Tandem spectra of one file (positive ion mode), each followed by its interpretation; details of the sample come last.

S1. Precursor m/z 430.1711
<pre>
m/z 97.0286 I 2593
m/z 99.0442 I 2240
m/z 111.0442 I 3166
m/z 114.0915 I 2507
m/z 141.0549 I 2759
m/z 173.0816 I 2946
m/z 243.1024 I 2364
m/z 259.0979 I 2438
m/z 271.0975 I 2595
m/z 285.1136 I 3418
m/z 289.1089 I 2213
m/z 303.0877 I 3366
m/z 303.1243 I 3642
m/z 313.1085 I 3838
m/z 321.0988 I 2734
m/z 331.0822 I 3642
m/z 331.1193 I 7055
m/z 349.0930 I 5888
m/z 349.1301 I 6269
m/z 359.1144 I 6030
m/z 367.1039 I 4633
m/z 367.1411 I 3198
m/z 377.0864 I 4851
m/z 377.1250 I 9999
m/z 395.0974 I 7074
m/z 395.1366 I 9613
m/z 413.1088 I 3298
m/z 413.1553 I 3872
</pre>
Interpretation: Ion formula C19H28NO10+; adduct and structure open. Retention 2.8 min.

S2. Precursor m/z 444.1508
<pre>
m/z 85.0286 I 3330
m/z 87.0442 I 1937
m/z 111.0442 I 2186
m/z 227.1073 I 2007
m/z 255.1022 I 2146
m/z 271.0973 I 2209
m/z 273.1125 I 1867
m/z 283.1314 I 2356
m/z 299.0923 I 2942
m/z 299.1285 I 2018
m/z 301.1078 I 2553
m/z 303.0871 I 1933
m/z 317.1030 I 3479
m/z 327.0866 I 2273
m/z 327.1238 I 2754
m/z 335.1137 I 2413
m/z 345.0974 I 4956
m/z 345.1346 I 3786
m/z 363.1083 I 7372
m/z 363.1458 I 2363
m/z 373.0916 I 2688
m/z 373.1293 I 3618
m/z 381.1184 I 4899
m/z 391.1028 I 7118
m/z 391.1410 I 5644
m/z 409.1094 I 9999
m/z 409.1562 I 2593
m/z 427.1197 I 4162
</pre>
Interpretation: Likely formula C19H22O11 ([M+NH4]+, ion C19H26NO11+). Confidence 0.97. Retention 2.8 min.

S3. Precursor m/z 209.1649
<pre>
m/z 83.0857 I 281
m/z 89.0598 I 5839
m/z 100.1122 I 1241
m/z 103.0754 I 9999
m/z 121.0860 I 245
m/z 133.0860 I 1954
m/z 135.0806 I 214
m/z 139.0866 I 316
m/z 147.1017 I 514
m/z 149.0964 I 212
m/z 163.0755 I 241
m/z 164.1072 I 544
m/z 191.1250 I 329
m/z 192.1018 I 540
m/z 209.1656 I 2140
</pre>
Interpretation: Ion formula C12H21N2O+; adduct and structure open. A better scan would help confirm this. Some main peaks are unassigned, so the spectrum may be mixed. Retention 2.8 min.

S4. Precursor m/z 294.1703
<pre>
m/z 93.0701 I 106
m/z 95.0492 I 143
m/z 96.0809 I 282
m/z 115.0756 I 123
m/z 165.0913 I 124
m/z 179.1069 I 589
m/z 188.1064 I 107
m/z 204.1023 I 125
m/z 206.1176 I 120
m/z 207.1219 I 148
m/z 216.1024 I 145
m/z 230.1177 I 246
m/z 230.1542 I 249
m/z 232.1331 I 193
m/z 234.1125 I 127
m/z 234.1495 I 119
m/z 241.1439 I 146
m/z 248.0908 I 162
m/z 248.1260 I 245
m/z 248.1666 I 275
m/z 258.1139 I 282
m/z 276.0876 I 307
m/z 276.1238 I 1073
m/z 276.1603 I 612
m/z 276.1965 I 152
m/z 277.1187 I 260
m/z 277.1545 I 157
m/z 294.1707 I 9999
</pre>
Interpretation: Losses from the precursor: H2O to 276.1603, C2H4O2 to 234.1495, CH2O2 + H2O to 230.1542. Ion formula C16H24NO4+; adduct and structure open. Confidence 0.99. Retention 2.9 min.

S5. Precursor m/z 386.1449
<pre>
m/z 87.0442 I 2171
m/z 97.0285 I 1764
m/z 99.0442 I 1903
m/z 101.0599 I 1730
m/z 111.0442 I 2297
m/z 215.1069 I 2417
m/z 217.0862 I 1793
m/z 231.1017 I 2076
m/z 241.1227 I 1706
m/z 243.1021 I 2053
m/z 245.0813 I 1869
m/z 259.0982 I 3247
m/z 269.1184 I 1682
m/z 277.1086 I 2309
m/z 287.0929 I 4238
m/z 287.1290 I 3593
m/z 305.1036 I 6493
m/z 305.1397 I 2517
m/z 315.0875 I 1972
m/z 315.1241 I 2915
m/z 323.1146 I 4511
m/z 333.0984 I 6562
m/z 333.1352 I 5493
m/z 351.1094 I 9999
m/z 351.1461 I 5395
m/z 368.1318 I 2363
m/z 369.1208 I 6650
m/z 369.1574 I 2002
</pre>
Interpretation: Likely formula C17H20O9 ([M+NH4]+, ion C17H24NO9+). Retention 3.0 min.

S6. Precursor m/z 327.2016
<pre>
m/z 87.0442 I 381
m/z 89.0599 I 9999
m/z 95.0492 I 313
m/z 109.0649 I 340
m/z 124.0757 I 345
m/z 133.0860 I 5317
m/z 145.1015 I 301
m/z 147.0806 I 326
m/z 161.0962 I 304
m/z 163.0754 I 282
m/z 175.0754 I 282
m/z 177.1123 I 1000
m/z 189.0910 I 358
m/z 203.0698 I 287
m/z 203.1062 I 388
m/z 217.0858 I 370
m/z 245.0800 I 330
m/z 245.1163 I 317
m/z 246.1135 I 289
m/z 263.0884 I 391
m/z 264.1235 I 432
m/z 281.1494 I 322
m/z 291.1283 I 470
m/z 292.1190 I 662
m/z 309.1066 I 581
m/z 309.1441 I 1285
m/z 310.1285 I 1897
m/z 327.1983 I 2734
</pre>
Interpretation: Tentatively heptaethylene glycol, OCCOCCOCCOCCOCCOCCOCCO or a related isomer (C14H30O8, [M+H]+). Confidence 0.68. Retention 3.0 min.
Possible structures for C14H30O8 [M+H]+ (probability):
- heptaethylene glycol, OCCOCCOCCOCCOCCOCCOCCO: 14%
- other: 86%

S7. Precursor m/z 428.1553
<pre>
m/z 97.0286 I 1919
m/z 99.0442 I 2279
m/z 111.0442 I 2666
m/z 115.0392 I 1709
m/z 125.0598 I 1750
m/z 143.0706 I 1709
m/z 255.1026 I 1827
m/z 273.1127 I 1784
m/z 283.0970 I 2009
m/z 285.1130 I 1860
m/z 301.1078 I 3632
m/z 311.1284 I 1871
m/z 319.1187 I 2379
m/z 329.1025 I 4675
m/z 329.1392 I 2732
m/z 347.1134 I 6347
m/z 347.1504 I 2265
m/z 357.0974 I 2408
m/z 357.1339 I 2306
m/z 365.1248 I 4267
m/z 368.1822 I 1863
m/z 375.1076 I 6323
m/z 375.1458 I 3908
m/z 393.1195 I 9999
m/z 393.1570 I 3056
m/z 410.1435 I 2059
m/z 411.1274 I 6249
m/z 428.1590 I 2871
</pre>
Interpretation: Losses from the precursor: H2O + NH3 to 393.1195. Likely formula C19H22O10 ([M+NH4]+, ion C19H26NO10+). Confidence 0.88. Retention 3.1 min.

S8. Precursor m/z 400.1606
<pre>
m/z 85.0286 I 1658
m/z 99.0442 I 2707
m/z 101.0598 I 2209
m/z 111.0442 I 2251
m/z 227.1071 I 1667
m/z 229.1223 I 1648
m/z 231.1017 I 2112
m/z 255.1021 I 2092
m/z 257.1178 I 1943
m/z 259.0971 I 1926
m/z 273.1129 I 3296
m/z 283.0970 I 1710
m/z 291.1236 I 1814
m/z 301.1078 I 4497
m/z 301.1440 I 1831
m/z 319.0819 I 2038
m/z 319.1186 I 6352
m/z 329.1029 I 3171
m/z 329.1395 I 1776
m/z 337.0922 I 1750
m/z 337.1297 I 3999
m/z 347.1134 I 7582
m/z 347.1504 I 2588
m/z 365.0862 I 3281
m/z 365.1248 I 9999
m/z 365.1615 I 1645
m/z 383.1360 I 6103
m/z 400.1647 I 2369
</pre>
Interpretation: Likely formula C18H22O9 ([M+NH4]+, ion C18H26NO9+). Confidence 0.95. Retention 3.1 min.

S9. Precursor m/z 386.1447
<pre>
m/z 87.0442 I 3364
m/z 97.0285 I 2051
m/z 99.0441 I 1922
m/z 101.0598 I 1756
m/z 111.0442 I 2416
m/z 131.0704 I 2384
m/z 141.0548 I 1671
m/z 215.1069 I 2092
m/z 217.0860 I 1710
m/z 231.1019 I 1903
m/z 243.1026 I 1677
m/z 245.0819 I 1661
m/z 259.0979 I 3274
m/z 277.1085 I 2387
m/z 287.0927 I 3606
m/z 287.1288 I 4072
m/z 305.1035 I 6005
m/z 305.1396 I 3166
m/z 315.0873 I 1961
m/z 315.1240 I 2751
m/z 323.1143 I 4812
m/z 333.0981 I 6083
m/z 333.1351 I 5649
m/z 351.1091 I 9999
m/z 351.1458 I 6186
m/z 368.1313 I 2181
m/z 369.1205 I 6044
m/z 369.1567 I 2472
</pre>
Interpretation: Likely formula C17H20O9 ([M+NH4]+, ion C17H24NO9+). Retention 3.1 min.

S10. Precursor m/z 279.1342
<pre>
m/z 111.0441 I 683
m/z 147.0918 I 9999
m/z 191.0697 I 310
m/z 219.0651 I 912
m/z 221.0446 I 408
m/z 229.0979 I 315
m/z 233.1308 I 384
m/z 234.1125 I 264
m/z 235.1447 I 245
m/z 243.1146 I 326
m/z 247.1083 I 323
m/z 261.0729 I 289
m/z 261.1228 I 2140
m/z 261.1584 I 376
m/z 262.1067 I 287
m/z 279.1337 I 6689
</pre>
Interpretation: Losses from the precursor: H2O to 261.1228, C5H8O4 to 147.0918. Tentatively alpha-ribazole, Cc1cc2ncn(C3OC(CO)C(O)C3O)c2cc1C (C14H18N2O4, [M+H]+). Confidence 0.66. Retention 3.1 min.
Possible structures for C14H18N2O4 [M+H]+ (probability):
- alpha-ribazole, Cc1cc2ncn(C3OC(CO)C(O)C3O)c2cc1C: 66%
- other: 34%

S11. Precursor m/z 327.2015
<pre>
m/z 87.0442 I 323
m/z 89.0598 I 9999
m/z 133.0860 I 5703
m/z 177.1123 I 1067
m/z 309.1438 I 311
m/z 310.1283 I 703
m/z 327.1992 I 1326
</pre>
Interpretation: Tentatively heptaethylene glycol, OCCOCCOCCOCCOCCOCCOCCO or a related isomer (C14H30O8, [M+H]+). Confidence 0.70. Retention 3.1 min.
Possible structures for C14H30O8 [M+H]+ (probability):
- heptaethylene glycol, OCCOCCOCCOCCOCCOCCOCCO: 14%
- other: 86%

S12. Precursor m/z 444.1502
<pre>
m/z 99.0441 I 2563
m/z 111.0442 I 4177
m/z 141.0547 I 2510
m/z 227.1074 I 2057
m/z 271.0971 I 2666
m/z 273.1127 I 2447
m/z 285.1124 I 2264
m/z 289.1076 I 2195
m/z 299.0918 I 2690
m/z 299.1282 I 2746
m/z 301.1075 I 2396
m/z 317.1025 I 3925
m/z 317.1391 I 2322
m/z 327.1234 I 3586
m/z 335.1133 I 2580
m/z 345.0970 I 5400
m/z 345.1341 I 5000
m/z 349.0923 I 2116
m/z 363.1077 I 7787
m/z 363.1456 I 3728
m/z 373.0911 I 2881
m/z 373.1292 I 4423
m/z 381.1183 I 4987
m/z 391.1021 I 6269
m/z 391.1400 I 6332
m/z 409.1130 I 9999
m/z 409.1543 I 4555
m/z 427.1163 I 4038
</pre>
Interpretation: Losses from the precursor: H2O + NH3 to 409.1130. Likely formula C19H22O11 ([M+NH4]+, ion C19H26NO11+). Confidence 0.87. Retention 3.1 min.

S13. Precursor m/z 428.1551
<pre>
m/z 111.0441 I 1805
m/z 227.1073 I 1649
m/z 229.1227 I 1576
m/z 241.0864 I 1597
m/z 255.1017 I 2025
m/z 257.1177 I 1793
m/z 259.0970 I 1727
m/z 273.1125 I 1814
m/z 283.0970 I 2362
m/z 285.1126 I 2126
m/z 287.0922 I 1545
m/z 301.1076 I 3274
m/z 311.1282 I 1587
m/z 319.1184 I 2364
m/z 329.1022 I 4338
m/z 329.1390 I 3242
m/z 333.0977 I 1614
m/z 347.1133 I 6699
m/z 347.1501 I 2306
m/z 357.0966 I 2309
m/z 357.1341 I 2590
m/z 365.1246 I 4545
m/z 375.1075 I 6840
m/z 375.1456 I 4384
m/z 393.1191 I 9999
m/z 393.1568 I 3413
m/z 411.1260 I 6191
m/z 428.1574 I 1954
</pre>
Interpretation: Losses from the precursor: H2O + NH3 to 393.1191. Likely formula C19H22O10 ([M+NH4]+, ion C19H26NO10+). Confidence 0.90. Retention 3.2 min.

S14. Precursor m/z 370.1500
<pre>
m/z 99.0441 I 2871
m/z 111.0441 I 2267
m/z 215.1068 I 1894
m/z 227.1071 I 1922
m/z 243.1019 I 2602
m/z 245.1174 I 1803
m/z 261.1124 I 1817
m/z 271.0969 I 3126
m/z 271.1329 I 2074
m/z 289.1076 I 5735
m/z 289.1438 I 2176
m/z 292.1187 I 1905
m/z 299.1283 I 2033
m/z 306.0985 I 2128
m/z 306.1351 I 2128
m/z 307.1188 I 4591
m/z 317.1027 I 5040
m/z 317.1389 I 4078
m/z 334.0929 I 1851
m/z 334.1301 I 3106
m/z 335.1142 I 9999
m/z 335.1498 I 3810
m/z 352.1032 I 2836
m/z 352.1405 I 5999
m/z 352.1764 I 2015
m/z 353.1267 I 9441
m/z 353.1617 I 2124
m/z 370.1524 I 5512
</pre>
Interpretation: Losses from the precursor: H2O to 352.1405, 2 H2O to 334.1301, CH2O2 + H2O to 306.1351. Ion formula C17H24NO8+; adduct and structure open. Confidence 1.00. Retention 3.2 min.

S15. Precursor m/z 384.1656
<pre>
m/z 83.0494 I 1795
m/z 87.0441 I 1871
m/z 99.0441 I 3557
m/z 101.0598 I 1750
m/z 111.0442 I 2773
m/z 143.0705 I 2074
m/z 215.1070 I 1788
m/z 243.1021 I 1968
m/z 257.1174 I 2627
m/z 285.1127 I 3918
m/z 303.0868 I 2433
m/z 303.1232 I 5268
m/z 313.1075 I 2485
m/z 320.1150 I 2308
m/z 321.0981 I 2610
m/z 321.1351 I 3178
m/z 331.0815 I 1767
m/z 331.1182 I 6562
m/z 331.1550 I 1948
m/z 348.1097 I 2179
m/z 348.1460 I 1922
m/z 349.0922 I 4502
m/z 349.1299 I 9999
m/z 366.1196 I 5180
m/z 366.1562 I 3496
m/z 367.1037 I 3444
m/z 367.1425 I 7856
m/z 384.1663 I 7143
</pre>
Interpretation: Losses from the precursor: H2O to 366.1562. Ion formula C18H26NO8+; adduct and structure open. Confidence 1.00. Retention 3.2 min.

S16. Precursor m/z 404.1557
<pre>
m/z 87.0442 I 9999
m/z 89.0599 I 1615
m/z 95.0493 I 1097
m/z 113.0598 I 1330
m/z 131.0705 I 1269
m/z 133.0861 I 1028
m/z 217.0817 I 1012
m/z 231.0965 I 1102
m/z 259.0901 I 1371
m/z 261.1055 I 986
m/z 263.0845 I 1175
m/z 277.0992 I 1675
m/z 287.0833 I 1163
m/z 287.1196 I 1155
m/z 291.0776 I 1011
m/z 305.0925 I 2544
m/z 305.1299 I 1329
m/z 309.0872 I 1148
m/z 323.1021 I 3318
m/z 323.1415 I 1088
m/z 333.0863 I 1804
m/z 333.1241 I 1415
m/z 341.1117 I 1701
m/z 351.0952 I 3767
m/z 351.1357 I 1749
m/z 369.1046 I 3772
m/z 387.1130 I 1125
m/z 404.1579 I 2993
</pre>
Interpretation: Ion formula C17H26NO10+; adduct and structure open. A better scan would help confirm this. Retention 3.2 min.

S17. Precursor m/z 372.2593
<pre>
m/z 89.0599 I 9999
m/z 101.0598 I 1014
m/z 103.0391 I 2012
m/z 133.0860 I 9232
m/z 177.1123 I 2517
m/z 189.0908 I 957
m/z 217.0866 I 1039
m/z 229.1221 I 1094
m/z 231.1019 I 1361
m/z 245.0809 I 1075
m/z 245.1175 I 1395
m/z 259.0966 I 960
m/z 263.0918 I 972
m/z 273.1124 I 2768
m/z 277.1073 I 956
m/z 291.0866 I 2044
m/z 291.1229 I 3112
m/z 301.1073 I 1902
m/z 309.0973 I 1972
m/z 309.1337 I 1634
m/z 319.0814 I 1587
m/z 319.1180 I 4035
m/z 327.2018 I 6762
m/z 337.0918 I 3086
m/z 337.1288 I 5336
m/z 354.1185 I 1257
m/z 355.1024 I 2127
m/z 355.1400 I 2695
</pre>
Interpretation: Losses from the precursor: C2H7N to 327.2018. Ion formula C16H38NO8+; adduct and structure open. A better scan would help confirm this. Some main peaks are unassigned, so the spectrum may be mixed. Retention 3.3 min.

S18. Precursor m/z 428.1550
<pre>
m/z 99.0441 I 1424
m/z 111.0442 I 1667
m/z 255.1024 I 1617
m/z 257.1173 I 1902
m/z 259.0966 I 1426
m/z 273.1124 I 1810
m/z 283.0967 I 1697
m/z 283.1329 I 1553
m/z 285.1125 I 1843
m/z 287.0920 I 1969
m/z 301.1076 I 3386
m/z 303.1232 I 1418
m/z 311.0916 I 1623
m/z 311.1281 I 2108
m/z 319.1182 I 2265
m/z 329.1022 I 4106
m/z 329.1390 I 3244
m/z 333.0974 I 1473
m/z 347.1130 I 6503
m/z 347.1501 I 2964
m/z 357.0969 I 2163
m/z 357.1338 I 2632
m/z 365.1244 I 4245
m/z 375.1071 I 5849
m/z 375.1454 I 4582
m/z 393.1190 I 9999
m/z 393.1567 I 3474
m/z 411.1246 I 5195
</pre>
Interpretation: Losses from the precursor: H2O + NH3 to 393.1190. Likely formula C19H22O10 ([M+NH4]+, ion C19H26NO10+). Confidence 0.90. Retention 3.3 min.

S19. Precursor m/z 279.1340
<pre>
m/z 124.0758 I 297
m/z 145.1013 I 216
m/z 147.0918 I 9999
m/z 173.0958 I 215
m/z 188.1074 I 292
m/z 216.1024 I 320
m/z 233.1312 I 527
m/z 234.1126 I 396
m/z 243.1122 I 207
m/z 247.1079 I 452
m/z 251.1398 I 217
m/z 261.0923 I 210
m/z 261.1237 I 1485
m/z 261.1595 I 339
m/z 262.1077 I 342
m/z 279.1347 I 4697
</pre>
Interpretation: Losses from the precursor: H2O to 261.1237, C5H8O4 to 147.0918. Likely alpha-ribazole, Cc1cc2ncn(C3OC(CO)C(O)C3O)c2cc1C (C14H18N2O4, [M+H]+). Likely class: Nucleoside and nucleotide analogues. Confidence 0.79. Retention 3.3 min.
Possible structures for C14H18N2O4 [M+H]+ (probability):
- alpha-ribazole, Cc1cc2ncn(C3OC(CO)C(O)C3O)c2cc1C: 79%
- other: 21%

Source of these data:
Source given for the study: environmental samples
Mass spectrometer: Q Exactive
Study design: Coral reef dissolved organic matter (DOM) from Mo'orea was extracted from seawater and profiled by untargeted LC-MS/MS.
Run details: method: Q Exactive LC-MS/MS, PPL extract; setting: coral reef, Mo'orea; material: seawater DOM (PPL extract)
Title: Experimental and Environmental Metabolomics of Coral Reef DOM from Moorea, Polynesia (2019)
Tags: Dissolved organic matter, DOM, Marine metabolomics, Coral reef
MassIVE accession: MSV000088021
